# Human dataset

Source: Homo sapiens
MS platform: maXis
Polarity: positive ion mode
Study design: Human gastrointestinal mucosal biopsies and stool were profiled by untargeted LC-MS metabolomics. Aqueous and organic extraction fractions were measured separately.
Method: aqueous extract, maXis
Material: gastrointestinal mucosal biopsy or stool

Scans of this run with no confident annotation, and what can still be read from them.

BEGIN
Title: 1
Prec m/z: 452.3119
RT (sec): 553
148.1141 (I=98)
155.0143 (I=164)
159.1163 (I=109) C12H15+
169.0262 (I=194) C4H10O5P+
184.8785 (I=105)
188.9162 (I=116)
189.0421 (I=100)
190.9899 (I=98)
194.9266 (I=113)
197.9672 (I=140)
227.0020 (I=111)
235.0727 (I=102)
244.9480 (I=129)
276.9212 (I=113)
280.2993 (I=999) C19H38N+
281.3063 (I=107)
289.1686 (I=113)
294.8823 (I=148)
298.2342 (I=122)
298.3076 (I=257) C19H40NO+
313.2720 (I=161) C19H37O3+
320.1913 (I=107)
325.1104 (I=139)
326.2022 (I=105)
353.1160 (I=155)
358.9592 (I=98)
412.0724 (I=127)
452.3139 (I=196) C22H47NO6P+ precursor
END
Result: Ion formula probably C22H47NO6P+. Confidence 0.78.

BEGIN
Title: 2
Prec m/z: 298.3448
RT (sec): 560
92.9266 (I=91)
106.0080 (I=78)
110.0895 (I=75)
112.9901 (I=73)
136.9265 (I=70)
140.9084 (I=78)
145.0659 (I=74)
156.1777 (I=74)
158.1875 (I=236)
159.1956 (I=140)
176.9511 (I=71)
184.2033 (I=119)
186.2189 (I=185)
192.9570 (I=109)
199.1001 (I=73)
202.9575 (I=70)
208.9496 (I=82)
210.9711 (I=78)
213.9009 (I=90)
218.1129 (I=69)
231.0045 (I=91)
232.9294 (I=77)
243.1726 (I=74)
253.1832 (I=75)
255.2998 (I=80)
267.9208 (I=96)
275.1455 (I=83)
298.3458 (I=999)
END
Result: Ion formula probably C20H44N+. This scan alone may not settle the call.

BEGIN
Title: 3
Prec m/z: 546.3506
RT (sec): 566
104.1059 (I=118) C5H14NO+
146.9797 (I=119)
184.0702 (I=82)
257.0038 (I=84)
262.0085 (I=74)
270.9392 (I=83)
274.0471 (I=91)
312.9639 (I=77)
325.9361 (I=74)
331.8808 (I=74)
338.6845 (I=100)
341.3123 (I=188)
342.3074 (I=147)
350.8829 (I=81)
419.1074 (I=84)
436.8104 (I=82)
461.2632 (I=152) C21H43NaO7P+ loss of C5H11N
462.0215 (I=86)
485.2653 (I=128)
487.2781 (I=999) C23H45NaO7P+ loss of C3H9N
488.2799 (I=150)
489.2642 (I=78)
489.2936 (I=121) C23H47NaO7P+ loss of C3H7N
495.1764 (I=80)
502.2431 (I=91)
512.0044 (I=77)
514.3037 (I=101)
546.3434 (I=121)
END
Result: Tentatively the lipid LPC 18:0 (C26H54NO7P, [M+Na]+). Confidence 0.68.

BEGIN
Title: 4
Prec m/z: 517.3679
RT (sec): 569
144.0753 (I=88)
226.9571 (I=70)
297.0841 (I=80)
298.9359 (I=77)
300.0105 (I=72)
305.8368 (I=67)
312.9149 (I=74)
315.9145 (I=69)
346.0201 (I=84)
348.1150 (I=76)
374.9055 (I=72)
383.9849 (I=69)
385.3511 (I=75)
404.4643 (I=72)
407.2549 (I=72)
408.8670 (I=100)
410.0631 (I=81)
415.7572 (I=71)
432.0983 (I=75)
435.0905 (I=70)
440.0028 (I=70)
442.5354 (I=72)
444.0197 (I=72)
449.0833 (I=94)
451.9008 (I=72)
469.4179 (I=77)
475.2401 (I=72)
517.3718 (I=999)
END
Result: Ion formula probably C26H54NaO8+. This ion alone may not settle the call.

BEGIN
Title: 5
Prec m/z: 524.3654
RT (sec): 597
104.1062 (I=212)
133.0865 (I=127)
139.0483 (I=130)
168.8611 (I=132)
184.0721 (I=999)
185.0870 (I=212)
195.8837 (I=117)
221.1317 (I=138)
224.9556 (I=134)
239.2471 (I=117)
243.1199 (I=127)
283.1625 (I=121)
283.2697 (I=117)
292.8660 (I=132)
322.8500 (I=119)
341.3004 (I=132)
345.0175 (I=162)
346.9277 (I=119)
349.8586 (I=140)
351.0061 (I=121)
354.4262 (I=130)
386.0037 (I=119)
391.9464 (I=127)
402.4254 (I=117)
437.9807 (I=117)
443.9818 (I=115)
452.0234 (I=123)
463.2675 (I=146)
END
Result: Composition C26H55NO7P+; not identified further. This scan alone may not settle the call. Some main peaks are unassigned, so the spectrum may be mixed.

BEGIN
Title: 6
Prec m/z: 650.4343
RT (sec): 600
104.1069 (I=65) C5H14NO+
124.0791 (I=71)
124.9942 (I=66)
146.0865 (I=66)
155.1175 (I=67)
177.1117 (I=65)
184.0738 (I=999)
185.0774 (I=94)
218.9780 (I=71)
271.0607 (I=79)
297.9491 (I=70)
319.0031 (I=125)
324.0456 (I=66)
366.9901 (I=63)
372.3818 (I=80) C23H50NO2+
426.3463 (I=66)
452.5060 (I=64)
455.7122 (I=64)
460.6624 (I=72)
470.5352 (I=66)
490.9431 (I=90)
500.9731 (I=67)
504.3286 (I=77) C22H51NO9P+
510.0837 (I=89)
527.9519 (I=71)
540.0334 (I=66)
550.1675 (I=68)
650.4314 (I=182) C33H65NO9P+ precursor
END
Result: Likely formula C33H64NO9P ([M+H]+, ion C33H65NO9P+). This scan alone may not settle the call. Confidence 0.71.

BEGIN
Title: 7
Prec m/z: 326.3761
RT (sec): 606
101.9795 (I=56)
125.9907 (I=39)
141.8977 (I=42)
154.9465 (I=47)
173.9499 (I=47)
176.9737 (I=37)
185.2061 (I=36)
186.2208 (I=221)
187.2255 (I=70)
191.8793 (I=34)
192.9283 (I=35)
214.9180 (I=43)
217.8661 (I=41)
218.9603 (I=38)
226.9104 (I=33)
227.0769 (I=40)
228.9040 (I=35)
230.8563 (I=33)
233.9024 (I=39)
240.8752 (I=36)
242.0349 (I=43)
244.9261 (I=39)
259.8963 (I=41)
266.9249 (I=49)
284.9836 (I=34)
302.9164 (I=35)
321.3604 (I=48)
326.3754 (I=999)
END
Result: Ion formula probably C22H48N+.

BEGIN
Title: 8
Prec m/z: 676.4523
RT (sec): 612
135.1265 (I=100)
146.0913 (I=87)
184.0723 (I=999) C5H15NO4P+
185.0735 (I=91)
194.0190 (I=94)
255.1853 (I=95)
282.2790 (I=90) C18H36NO+
337.2196 (I=87)
345.8682 (I=85)
361.0701 (I=88)
374.0657 (I=94)
385.4602 (I=81)
391.0877 (I=84)
427.2013 (I=102)
431.9078 (I=90)
454.1754 (I=104)
461.7821 (I=88)
483.0418 (I=81)
486.1656 (I=84)
493.3801 (I=97) C30H54O3P+
497.5177 (I=92)
507.0226 (I=79)
514.1188 (I=85)
517.6266 (I=79)
518.8363 (I=81)
531.8826 (I=79)
541.1067 (I=95)
567.3381 (I=98)
END
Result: Ion formula probably C35H67NO9P+. Class: Glycerophospholipids. Confidence 0.74.

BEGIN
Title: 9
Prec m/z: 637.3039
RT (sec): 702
147.1137 (I=178)
189.1679 (I=90)
197.1296 (I=64) C8H22O3P+
221.0059 (I=68)
227.0483 (I=90)
227.0979 (I=72)
238.9700 (I=68)
239.0482 (I=71)
260.9851 (I=98) C12H7O3P2+
296.9912 (I=66) C8H11O8P2+
337.0227 (I=359)
393.0830 (I=364) C15H23O8P2+
394.0883 (I=142)
469.1317 (I=97)
471.3642 (I=76)
474.8099 (I=70)
495.3625 (I=66)
521.6689 (I=68)
525.1768 (I=390) C25H35O8P2+
526.1790 (I=75)
539.2379 (I=74)
562.8293 (I=158)
569.2025 (I=70)
581.2401 (I=999) C29H43O8P2+ loss of C4H8
582.2476 (I=483)
583.2490 (I=152)
603.4631 (I=71)
637.3053 (I=422) C33H51O8P2+ precursor
END
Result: Ion formula probably C33H51O8P2+. Confidence 0.58.
Structure candidates for C33H50O8P2 [M+H]+, most likely first: CC(C)(C)c1ccc(OP2(=O)OCC3(CO2)COP(=O)(Oc2ccc(C(C)(C)C)cc2C(C)(C)C)OC3)c(C(C)(C)C)c1 (0.31); not listed (0.69)

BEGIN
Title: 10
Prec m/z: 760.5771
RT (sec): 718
124.9993 (I=104) C2H6O4P+
147.9881 (I=40)
184.0730 (I=999) C5H15NO4P+
185.0774 (I=147)
236.2305 (I=42)
279.2515 (I=42)
490.3740 (I=45)
504.8959 (I=47)
549.7984 (I=56)
574.0464 (I=40)
586.5979 (I=40)
601.5187 (I=42) C39H69O4+
648.8798 (I=42)
663.3011 (I=42)
693.8299 (I=41)
758.5732 (I=50)
END
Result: Likely the lipid PC 34:1 (C42H82NO8P, [M+H]+). Confidence 0.88.

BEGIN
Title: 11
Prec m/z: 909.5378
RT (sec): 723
95.0855 (I=134) C7H11+
143.0831 (I=123)
155.9315 (I=102)
173.1267 (I=119)
237.1859 (I=113) C15H25O2+
265.0086 (I=121)
283.0181 (I=999)
284.0168 (I=217)
286.9847 (I=121)
320.9824 (I=104)
332.1674 (I=145)
337.2675 (I=187) C19H38NaO3+
341.3044 (I=106) C21H41O3+
342.3032 (I=104)
409.3095 (I=104)
473.1678 (I=113)
507.3946 (I=119)
552.2841 (I=127)
627.5401 (I=195) C36H77NaO4P+
628.5538 (I=215)
629.5397 (I=128)
649.5153 (I=217)
651.5336 (I=134)
653.9902 (I=111)
667.5309 (I=121)
674.2021 (I=119)
735.4794 (I=111)
802.1530 (I=106)
END
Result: Tentatively the lipid PI 38:4 (C47H83O13P, [M+Na]+). This scan alone may not settle the call. Confidence 0.68.

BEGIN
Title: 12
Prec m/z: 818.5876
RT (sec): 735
95.0858 (I=96) C7H11+
109.1019 (I=120) C8H13+
123.0393 (I=87)
135.0802 (I=79) C9H11O+
144.0776 (I=98)
151.1474 (I=76) C11H19+
184.0718 (I=999) C5H15NO4P+
185.0746 (I=109)
186.0792 (I=76)
260.9144 (I=78)
266.2911 (I=78)
327.2777 (I=94)
331.0909 (I=86) C14H20O7P+
350.0409 (I=83)
353.2916 (I=75)
466.7091 (I=78)
481.3242 (I=90)
572.5025 (I=83) C37H66NO3+
599.8262 (I=94)
629.5464 (I=181) C41H73O4+
633.5682 (I=160)
646.4133 (I=79)
662.4302 (I=78)
673.9125 (I=75)
693.3897 (I=85)
699.7559 (I=79)
719.4402 (I=75)
802.5079 (I=83)
END
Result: Ion formula probably C44H85NO10P+. Class: Glycerophospholipids. Confidence 0.89.

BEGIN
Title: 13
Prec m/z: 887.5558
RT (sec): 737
103.0394 (I=106) C4H7O3+
133.1041 (I=107)
137.1421 (I=106)
143.0855 (I=106) C11H11+
151.1449 (I=102)
166.1232 (I=97)
184.0729 (I=128)
185.1302 (I=97)
247.2082 (I=111)
249.2526 (I=102)
267.2715 (I=199)
283.0168 (I=672) C15H8O4P+
284.0182 (I=165)
325.2717 (I=192) C20H37O3+
341.3061 (I=445) C21H41O3+
342.3093 (I=126)
488.9647 (I=100)
587.1283 (I=121)
603.2941 (I=97) C29H48O11P+
603.5327 (I=111) C39H71O4+
627.5296 (I=999)
628.5336 (I=545)
629.5467 (I=476) C41H73O4+
630.5427 (I=211)
656.6953 (I=99)
697.0262 (I=106)
702.3590 (I=100)
885.5406 (I=137)
END
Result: Tentatively the lipid PI 38:4 (C47H83O13P, [M+H]+). Confidence 0.56.

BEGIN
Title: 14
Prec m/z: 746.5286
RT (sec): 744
115.0685 (I=110)
115.9605 (I=103)
135.1195 (I=160)
157.1224 (I=196) C9H17O2+
175.1436 (I=187)
177.1193 (I=126)
184.0737 (I=999)
185.0746 (I=319)
185.1004 (I=106)
186.1286 (I=103) C13H16N+
203.1899 (I=149)
204.0874 (I=112) C8H14NO5+
206.1425 (I=128)
211.0433 (I=106)
246.2297 (I=121)
282.2755 (I=125)
331.2051 (I=115)
429.2975 (I=128) C20H46O7P+
447.2899 (I=137)
496.8873 (I=108)
539.2794 (I=117)
561.3429 (I=125)
563.3611 (I=105)
577.5087 (I=106)
603.5377 (I=200) C39H71O4+
604.5352 (I=174)
605.5449 (I=196)
622.0337 (I=105)
END
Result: Tentatively the lipid PC 32:2;O (C40H76NO9P, [M+H]+). Confidence 0.58.

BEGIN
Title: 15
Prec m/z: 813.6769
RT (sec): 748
99.0820 (I=55)
110.0226 (I=56) C5H4NO2+
120.9608 (I=51)
125.0007 (I=91) C2H6O4P+
127.1123 (I=51) C8H15O+
135.0038 (I=50)
138.0876 (I=61)
146.9850 (I=50) C4H4O4P+
163.1470 (I=57) C12H19+
184.0720 (I=999) C5H15NO4P+
184.1046 (I=62)
185.0761 (I=125)
207.9959 (I=324)
232.1006 (I=66)
247.2393 (I=62)
266.2747 (I=55)
341.3014 (I=88) C21H41O3+
554.5012 (I=64)
605.5372 (I=104)
607.5565 (I=63)
609.2013 (I=52)
627.5298 (I=70)
628.5453 (I=88)
629.5585 (I=133) C38H78O4P+
630.5540 (I=102) C37H77NO4P+
673.0702 (I=51)
769.9525 (I=51)
808.6136 (I=51)
END
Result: Ion formula probably C47H94N2O6P+. Confidence 0.58.

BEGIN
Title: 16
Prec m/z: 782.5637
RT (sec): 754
95.0897 (I=58)
117.0691 (I=50) C9H9+
124.9985 (I=47) C2H6O4P+
133.1029 (I=59)
146.9817 (I=96)
164.0163 (I=48)
166.0668 (I=48)
169.1044 (I=48)
184.0727 (I=999) C5H15NO4P+
185.0779 (I=106)
237.2533 (I=47)
285.8076 (I=51)
292.3484 (I=48)
337.2759 (I=52)
385.2765 (I=51)
441.2420 (I=63) C23H38O6P+
447.2923 (I=48)
453.9505 (I=54)
497.9261 (I=61)
597.4938 (I=67)
598.4573 (I=53) C34H65NO5P+
632.3379 (I=51)
642.5818 (I=65) C42H76NO3+
666.4971 (I=78)
721.4828 (I=48)
721.5319 (I=57)
722.5137 (I=56) C41H73NO7P+ loss of C3H8O
782.5542 (I=55)
END
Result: Likely formula C44H80NO8P ([M+H]+, ion C44H81NO8P+). Class: Glycerophospholipids. Confidence 0.81.

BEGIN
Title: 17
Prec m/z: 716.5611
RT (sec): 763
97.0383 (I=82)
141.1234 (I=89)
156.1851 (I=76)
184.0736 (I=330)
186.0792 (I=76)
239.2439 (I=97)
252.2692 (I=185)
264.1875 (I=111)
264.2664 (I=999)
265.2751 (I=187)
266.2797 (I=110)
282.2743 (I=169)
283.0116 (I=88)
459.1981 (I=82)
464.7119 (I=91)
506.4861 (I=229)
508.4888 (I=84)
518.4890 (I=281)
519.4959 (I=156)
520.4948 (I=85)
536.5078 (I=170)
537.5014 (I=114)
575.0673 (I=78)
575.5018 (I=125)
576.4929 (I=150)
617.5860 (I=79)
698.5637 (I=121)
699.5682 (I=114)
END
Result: Tentative formulas, best first: C40H78NO9+, score 0.20; C40H79NO7P+, score 0.11. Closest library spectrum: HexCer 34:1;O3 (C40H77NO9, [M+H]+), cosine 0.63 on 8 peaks; too weak to name it.

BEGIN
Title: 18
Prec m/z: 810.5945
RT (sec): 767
133.9907 (I=45)
184.0729 (I=999) C5H15NO4P+
185.0750 (I=71)
203.1786 (I=42) C15H23+
207.9968 (I=200)
305.2312 (I=46) C16H33O5+
361.2667 (I=69)
381.0069 (I=41)
397.7953 (I=41)
533.7554 (I=41)
567.8027 (I=41)
605.5465 (I=71) C39H73O4+
627.5339 (I=147) C41H71O4+
628.5291 (I=59) C40H70NO4+
629.5409 (I=51)
629.5515 (I=50) C41H73O4+
671.8579 (I=42)
725.5209 (I=45) C45H74O5P+ loss of CH11NO3
750.5038 (I=43)
751.5228 (I=57) C43H76O8P+ loss of C3H9N
752.5083 (I=41)
810.5895 (I=118) C46H85NO8P+ precursor
END
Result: Likely the lipid PC 38:4 (C46H84NO8P, [M+H]+). Confidence 0.74.

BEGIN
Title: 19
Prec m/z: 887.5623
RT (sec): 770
97.1012 (I=101) C7H13+
109.1106 (I=80)
155.0060 (I=91)
157.0993 (I=90) C12H13+
175.1701 (I=83) C10H23O2+
183.1184 (I=87)
184.0730 (I=140)
204.1871 (I=85)
261.0560 (I=85) C17H9O3+
275.2116 (I=90)
283.0168 (I=999) C15H8O4P+
284.0209 (I=130)
294.9917 (I=83)
341.3041 (I=399) C21H41O3+
361.2715 (I=86) C23H37O3+
395.3343 (I=105)
461.1942 (I=86)
517.2012 (I=83) C20H38O13P+
603.5508 (I=82)
605.3863 (I=111)
606.5449 (I=179)
625.5153 (I=150)
627.5338 (I=449) C41H71O4+
628.5366 (I=225)
629.5566 (I=280) C38H78O4P+
630.5485 (I=121)
738.9001 (I=85)
885.5339 (I=132)
END
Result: Tentatively the lipid PI 38:4 (C47H83O13P, [M+H]+). Confidence 0.58.
